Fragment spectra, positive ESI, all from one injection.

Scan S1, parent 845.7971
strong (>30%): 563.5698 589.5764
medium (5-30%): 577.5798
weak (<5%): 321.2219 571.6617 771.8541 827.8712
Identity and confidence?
Best ion formula, uncertain: C55H105O5+. This scan alone may not settle the call. RT 71.8 min.

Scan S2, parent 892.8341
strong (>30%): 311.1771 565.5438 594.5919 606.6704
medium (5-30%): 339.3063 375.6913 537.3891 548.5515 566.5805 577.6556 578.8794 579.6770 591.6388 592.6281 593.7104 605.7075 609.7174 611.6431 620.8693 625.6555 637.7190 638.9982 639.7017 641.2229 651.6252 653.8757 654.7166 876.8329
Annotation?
Best ion formula, uncertain: C56H110NO6+. RT 71.7 min.

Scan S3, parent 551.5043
strong (>30%): 95.0856 [C7H11+] 109.1012 [C8H13+] 551.5015 [C35H67O4+ (precursor)]
medium (5-30%): 97.1013 [C7H13+] 111.1170 [C8H15+] 123.1168 [C9H15+] 125.1327 [C9H17+] 137.1325 [C10H17+] 221.2263 [C16H29+] 239.2366 [C16H31O+] 439.2038 495.2614
weak (<5%): 99.0799 151.1477 [C11H19+] 165.1642 [C12H21+] 333.9316 366.0978
Annotation?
Ion formula C35H67O4+; adduct and structure open. Likely class: Glycerolipids. RT 71.7 min.

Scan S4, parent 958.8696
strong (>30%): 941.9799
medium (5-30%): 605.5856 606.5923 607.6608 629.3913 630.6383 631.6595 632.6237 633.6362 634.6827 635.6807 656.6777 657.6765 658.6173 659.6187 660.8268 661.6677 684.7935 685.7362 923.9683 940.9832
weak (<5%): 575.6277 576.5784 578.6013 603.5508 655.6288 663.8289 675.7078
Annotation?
Best ion formula, uncertain: C61H114NO6+. The selected precursor is its M+2 isotope peak. RT 71.7 min.

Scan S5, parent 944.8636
strong (>30%): 603.6676 617.6946 [C44H89+] 631.6300 645.7144 928.0260
medium (5-30%): 563.3582 589.6812 591.5480 605.7521 613.6227 614.6378 643.7501 646.6984 659.6703 [C45H87O2+] 661.5634 [C41H75NO5+•] 662.6758 [C48H86+•] 663.9041 671.7197 926.1282 927.3541
weak (<5%): 577.6184 629.5062 634.5271 635.7120 884.1188
Identity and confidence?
Best ion formula, uncertain: C60H114NO6+. Likely class: Glycerolipids. RT 71.7 min.

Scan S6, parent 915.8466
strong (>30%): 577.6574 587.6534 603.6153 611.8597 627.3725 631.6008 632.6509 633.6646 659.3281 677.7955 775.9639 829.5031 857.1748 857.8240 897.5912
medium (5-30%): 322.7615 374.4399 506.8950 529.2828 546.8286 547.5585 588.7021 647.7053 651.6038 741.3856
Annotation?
Best ion formula, uncertain: C58H111N2O5+. This ion alone may not settle the call. RT 71.8 min.

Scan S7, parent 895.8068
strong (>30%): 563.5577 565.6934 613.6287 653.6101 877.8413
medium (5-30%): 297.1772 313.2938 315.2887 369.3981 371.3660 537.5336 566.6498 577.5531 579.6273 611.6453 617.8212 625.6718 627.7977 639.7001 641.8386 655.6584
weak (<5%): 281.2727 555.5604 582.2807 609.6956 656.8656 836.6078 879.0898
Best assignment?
Best ion formula, uncertain: C54H107N2O7+. This ion alone may not settle the call. RT 71.7 min.

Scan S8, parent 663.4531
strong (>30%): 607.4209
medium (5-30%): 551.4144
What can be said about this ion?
Ion formula C42H64O4P+; adduct and structure open. This scan alone may not settle the call. Much of the strong signal is not assigned to this ion. RT 71.8 min.

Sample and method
Sample origin: Homo sapiens
MS platform: LTQ Orbitrap Velos
Preparation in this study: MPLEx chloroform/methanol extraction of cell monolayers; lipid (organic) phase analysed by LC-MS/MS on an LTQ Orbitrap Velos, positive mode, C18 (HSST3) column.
Material: cultured lung cells, lipid extract
Method: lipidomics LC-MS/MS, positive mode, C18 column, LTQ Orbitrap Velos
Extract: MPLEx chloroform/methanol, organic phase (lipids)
Treatment: pandemic H1N1 influenza virus (Cal04)
Time: 48 h
Strain: Calu-3
Study: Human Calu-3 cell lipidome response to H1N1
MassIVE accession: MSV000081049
